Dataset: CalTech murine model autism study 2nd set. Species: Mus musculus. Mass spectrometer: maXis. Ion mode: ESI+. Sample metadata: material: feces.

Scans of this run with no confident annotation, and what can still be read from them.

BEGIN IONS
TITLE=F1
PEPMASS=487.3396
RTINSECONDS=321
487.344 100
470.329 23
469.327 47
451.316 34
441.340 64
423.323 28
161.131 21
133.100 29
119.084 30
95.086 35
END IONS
C30H47O5+; most likely C30H46O5 as [M+H]+. No structure assigned. A better scan would help confirm this.
Peaks:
- m/z 95.086 C7H11+
- m/z 119.084 C9H11+
- m/z 133.100 C10H13+
- m/z 161.131 C12H17+
- m/z 423.323 C29H43O2+ (loss of CH2O2 + H2O)
- m/z 451.316 C30H43O3+ (loss of 2 H2O)
- m/z 469.327 C30H45O4+ (loss of H2O)
- m/z 487.344 C30H47O5+ (precursor)

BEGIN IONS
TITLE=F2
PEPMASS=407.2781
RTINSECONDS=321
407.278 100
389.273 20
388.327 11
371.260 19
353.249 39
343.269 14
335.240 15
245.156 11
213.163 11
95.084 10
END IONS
Composition C24H39O5+; not identified further.

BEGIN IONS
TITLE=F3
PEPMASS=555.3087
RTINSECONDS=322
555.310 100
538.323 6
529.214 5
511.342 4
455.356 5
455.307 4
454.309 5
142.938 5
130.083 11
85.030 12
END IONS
No formula scored well. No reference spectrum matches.

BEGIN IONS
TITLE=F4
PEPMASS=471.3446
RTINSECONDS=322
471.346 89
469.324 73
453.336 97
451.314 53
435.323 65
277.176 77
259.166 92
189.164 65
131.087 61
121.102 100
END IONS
Composition C30H47O4+; not identified further. A better scan would help confirm this.

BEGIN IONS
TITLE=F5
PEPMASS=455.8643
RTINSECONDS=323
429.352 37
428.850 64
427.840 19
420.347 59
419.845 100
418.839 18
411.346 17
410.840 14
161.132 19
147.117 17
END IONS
Mass differences fit HCN to 428.850, CH3NO to 410.840. Small ions: 161.132 C12H17+, 147.117 C11H15+. No formula scored well. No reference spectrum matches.

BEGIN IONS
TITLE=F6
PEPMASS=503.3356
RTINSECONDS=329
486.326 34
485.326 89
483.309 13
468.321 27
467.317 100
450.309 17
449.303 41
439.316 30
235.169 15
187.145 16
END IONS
C30H47O6+; most likely C30H46O6 as [M+H]+. No structure assigned.
Peaks:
- m/z 235.169 C15H23O2+
- m/z 439.316 C29H43O3+ (loss of CH2O2 + H2O)
- m/z 449.303 C30H41O3+ (loss of 3 H2O)
- m/z 467.317 C30H43O4+ (loss of 2 H2O)
- m/z 485.326 C30H45O5+ (loss of H2O)

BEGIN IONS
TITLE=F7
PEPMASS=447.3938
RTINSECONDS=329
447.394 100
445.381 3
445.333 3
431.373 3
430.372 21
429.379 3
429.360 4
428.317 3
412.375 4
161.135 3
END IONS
Best ion formula, uncertain: C28H51N2O2+.

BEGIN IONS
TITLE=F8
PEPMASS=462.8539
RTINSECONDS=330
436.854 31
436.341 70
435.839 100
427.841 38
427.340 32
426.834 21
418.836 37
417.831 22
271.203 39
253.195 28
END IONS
Mass differences fit HCN to 435.839, CH3NO to 417.831. No formula scored well. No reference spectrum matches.

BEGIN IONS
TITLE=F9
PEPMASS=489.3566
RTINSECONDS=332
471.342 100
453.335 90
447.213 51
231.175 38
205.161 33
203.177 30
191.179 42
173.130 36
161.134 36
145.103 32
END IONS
Composition C30H49O5+; not identified further.

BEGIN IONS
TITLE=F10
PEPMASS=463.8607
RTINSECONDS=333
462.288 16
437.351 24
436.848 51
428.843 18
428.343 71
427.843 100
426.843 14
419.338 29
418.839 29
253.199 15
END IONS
Mass differences fit HCN to 436.848, CH3NO to 418.839. No formula scored well. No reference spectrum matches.

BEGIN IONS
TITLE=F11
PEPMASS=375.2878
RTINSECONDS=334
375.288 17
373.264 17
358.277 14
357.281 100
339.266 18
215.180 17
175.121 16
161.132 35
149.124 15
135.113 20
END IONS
Best ion formula, uncertain: C24H39O3+.

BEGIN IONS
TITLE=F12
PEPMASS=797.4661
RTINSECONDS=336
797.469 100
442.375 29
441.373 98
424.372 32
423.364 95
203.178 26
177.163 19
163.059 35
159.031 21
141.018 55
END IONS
[M+H]+ of C42H68O14; a weak lead is Soyasaponin III, CC1(C)CC(O)C2(C)CCC3(C)C(=CCC4C5(C)CCC(OC6OC(C(=O)O)C(O)C(O)C6OC6OC(CO)C(O)C(O)C6O)C(C)(CO)C5CCC43C)C2C1 or something close to it.
Peaks:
- m/z 141.018 C6H5O4+
- m/z 163.059 C6H11O5+
- m/z 177.163 C13H21+
- m/z 203.178 C15H23+
- m/z 423.364 C30H47O+
- m/z 424.372 C30H48O+•
- m/z 441.373 C30H49O2+
- m/z 797.469 C42H69O14+ (precursor)
Possible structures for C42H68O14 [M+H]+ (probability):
- Soyasaponin III, CC1(C)CC(O)C2(C)CCC3(C)C(=CCC4C5(C)CCC(OC6OC(C(=O)O)C(O)C(O)C6OC6OC(CO)C(O)C(O)C6O)C(C)(CO)C5CCC43C)C2C1: 0.35
- CC1(C)CC2C3=CCC4C5(C)CCC(OC6OC(C(=O)O)C(O)C(O)C6OC6OC(CO)C(O)C(O)C6O)C(C)(CO)C5CCC4(C)C3(C)CCC2(C)CC1O: 0.12
- none of these: 0.53

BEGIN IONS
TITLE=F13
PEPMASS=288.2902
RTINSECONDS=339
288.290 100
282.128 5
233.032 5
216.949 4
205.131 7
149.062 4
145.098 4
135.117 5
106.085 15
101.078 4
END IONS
Composition C17H38NO2+; not identified further.

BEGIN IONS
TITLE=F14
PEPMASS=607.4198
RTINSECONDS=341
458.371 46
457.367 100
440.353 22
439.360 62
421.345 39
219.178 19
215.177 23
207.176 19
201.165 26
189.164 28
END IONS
Best ion formula, uncertain: C35H59O8+. This ion alone may not settle the call.

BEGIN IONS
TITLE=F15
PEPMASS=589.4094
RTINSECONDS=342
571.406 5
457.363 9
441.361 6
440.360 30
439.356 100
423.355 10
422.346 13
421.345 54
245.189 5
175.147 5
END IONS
C35H57O7+; most likely C35H56O7 as [M+H]+. No structure assigned.
Peaks:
- m/z 175.147 C13H19+
- m/z 245.189 C17H25O+
- m/z 421.345 C30H45O+
- m/z 439.356 C30H47O2+
- m/z 457.363 C30H49O3+

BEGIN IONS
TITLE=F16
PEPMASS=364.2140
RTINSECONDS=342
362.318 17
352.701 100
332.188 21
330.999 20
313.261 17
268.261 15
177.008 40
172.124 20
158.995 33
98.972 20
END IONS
Mass differences fit CH4O to 332.188. No formula scored well. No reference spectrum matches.

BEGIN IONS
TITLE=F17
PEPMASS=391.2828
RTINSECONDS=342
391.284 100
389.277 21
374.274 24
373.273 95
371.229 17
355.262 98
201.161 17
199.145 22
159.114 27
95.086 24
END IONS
Composition C24H39O4+; not identified further.

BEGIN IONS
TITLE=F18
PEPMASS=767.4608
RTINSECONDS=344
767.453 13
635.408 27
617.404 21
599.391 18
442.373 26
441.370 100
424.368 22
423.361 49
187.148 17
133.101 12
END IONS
[M+H]+ of C41H66O13; a weak lead is Soyasaponin IV, CC1(C)CC(O)C2(C)CCC3(C)C(=CCC4C5(C)CCC(OC6OC(C(=O)O)C(O)C(O)C6OC6OCC(O)C(O)C6O)C(C)(CO)C5CCC43C)C2C1 or something close to it.
Peaks:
- m/z 133.101 C10H13+
- m/z 187.148 C14H19+
- m/z 423.361 C30H47O+
- m/z 424.368 C30H48O+•
- m/z 441.370 C30H49O2+
- m/z 599.391 C36H55O7+
- m/z 635.408 C36H59O9+
- m/z 767.453 C41H67O13+ (precursor)
Possible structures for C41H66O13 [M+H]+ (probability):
- Soyasaponin IV, CC1(C)CC(O)C2(C)CCC3(C)C(=CCC4C5(C)CCC(OC6OC(C(=O)O)C(O)C(O)C6OC6OCC(O)C(O)C6O)C(C)(CO)C5CCC43C)C2C1: 0.16
- none of these: 0.84

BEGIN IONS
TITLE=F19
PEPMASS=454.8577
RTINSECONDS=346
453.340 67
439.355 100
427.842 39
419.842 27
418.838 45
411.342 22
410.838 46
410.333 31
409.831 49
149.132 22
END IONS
Mass differences fit HCN to 427.842. Small ions: 149.132 C11H17+. No formula scored well. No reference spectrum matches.

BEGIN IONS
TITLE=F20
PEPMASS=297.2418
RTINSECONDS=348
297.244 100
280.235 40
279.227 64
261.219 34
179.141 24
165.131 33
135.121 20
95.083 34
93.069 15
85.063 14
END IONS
Composition C18H33O3+; not identified further. Some main peaks are unassigned, so the spectrum may be mixed.

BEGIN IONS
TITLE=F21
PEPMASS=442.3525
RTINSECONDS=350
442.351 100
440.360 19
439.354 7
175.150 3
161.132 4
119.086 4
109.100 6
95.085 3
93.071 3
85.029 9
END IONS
Composition C25H48NO5+; not identified further. A better scan would help confirm this.

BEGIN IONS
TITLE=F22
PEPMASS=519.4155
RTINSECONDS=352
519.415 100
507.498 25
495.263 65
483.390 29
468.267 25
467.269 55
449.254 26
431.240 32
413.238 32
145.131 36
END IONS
Composition C31H55N2O4+; not identified further. A better scan would help confirm this. Some main peaks are unassigned, so the spectrum may be mixed.

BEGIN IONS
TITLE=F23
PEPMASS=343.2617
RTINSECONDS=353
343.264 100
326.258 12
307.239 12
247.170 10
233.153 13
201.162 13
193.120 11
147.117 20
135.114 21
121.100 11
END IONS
Best ion formula, uncertain: C23H35O2+.

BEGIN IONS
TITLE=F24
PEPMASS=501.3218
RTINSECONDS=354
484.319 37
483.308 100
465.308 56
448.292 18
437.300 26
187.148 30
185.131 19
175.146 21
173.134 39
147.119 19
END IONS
Composition C30H45O6+; not identified further.

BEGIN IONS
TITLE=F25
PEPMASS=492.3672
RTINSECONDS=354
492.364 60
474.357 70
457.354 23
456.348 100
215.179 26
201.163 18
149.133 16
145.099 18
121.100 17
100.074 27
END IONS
Best ion formula, uncertain: C29H50NO5+.
Peaks:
- m/z 121.100 C9H13+
- m/z 201.163 C15H21+
- m/z 215.179 C16H23+
- m/z 456.348 C29H46NO3+ (loss of 2 H2O)
- m/z 474.357 C29H48NO4+ (loss of H2O)
- m/z 492.364 C29H50NO5+ (precursor)

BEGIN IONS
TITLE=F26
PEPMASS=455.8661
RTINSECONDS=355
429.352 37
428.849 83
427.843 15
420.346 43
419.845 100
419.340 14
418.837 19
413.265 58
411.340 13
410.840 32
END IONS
No formula scored well. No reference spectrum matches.

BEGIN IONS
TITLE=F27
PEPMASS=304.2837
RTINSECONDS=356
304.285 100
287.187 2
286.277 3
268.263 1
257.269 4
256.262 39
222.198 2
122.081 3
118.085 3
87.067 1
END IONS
[M+H]+ of C17H37NO3; a weak lead is N,N-bis(2-hydroxyethyl)tridecan-1-amine oxide, CCCCCCCCCCCCC[N+]([O-])(CCO)CCO or something close to it. Likely class: Organonitrogen compounds.
Peaks:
- m/z 118.085 C5H12NO2+
- m/z 122.081 C4H12NO3+
- m/z 256.262 C16H34NO+ (loss of CH4O2)
- m/z 304.285 C17H38NO3+ (precursor)
Possible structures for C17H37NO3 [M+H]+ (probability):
- N,N-bis(2-hydroxyethyl)tridecan-1-amine oxide, CCCCCCCCCCCCC[N+]([O-])(CCO)CCO: 0.38
- none of these: 0.62

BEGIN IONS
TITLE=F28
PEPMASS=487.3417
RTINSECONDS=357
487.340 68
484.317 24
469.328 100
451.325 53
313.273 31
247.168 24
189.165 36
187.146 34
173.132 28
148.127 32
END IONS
Composition C30H47O5+; not identified further.

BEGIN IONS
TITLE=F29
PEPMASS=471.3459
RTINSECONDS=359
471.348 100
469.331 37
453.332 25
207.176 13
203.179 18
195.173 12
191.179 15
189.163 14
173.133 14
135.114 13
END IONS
C30H47O4+; most likely C30H46O4 as [M+H]+. No structure assigned.

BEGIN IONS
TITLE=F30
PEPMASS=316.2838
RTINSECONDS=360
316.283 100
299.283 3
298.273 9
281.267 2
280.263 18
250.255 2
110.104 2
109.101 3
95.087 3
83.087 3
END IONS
Best ion formula, uncertain: C18H38NO3+.
Peaks:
- m/z 109.101 C8H13+
- m/z 280.263 C18H34NO+ (loss of 2 H2O)
- m/z 298.273 C18H36NO2+ (loss of H2O)
- m/z 316.283 C18H38NO3+ (precursor)

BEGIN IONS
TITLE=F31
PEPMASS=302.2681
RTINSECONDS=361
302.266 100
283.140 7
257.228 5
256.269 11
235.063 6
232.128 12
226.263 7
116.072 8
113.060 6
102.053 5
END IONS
Composition C17H36NO3+; not identified further. A better scan would help confirm this.

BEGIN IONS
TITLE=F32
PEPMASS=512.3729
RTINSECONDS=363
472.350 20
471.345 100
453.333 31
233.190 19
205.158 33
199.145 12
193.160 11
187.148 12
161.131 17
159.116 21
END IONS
Best ion formula, uncertain: C32H50NO4+. This ion alone may not settle the call.
Peaks:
- m/z 159.116 C12H15+
- m/z 161.131 C12H17+
- m/z 187.148 C14H19+
- m/z 205.158 C14H21O+
- m/z 233.190 C16H25O+
- m/z 453.333 C30H45O3+ (loss of C2H5NO)
- m/z 471.345 C30H47O4+ (loss of C2H3N)

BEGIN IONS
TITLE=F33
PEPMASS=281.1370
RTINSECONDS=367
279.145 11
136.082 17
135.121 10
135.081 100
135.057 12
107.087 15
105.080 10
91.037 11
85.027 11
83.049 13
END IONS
Composition C15H21O5+; not identified further. A better scan would help confirm this.
Peaks:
- m/z 83.049 C5H7O+
- m/z 85.027 C4H5O2+
- m/z 135.081 C9H11O+
Possible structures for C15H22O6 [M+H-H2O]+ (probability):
- Cc1ccc(C2OC(CO)C(O)C(C(O)CO)O2)cc1C: 0.08
- Cc1ccc(C2OCC(O)C(C(O)C(O)CO)O2)cc1C: 0.04
- none of these: 0.88

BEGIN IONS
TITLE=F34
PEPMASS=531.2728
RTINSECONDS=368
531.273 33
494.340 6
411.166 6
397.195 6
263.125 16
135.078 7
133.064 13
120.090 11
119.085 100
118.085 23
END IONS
Small ions: 119.085 C9H11+, 118.085 C5H12NO2+. No formula scored well. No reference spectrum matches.
